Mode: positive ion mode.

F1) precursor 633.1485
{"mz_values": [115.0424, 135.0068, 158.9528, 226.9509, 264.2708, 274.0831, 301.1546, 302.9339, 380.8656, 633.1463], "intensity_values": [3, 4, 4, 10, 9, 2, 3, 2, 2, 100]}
Likely siloxane background ion. A better scan would help confirm this. Confidence 0.93. Retention 490 s.

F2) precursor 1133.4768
{"mz_values": [104.1039, 146.9810, 184.0528, 184.0728, 226.9513, 294.9404, 542.2754, 542.4759, 543.4952, 666.3694, 666.4752, 667.4632, 667.4966, 668.4863, 719.8210, 725.5627, 726.5557, 727.5691, 793.5101, 835.6404, 838.6721], "intensity_values": [5, 6, 6, 5, 8, 5, 4, 11, 6, 7, 27, 9, 12, 5, 5, 100, 36, 13, 6, 5, 4], "ion": ["", "", "", "", "", "C3H3O16+", "", "", "", "", "C49H62O+•", "", "", "", "", "", "", "", "", "", ""]}
Best ion formula, uncertain: C56H77O24+. Confidence 0.56. Retention 530 s.

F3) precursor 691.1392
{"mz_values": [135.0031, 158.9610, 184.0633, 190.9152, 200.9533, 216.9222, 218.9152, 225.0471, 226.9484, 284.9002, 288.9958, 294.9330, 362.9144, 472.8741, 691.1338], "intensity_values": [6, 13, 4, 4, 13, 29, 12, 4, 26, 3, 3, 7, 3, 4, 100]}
Likely inorganic or metal-containing ion. Confidence 0.80. Retention 549 s.

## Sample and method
Source given for the study: animalia
Instrument: maXis
Preparation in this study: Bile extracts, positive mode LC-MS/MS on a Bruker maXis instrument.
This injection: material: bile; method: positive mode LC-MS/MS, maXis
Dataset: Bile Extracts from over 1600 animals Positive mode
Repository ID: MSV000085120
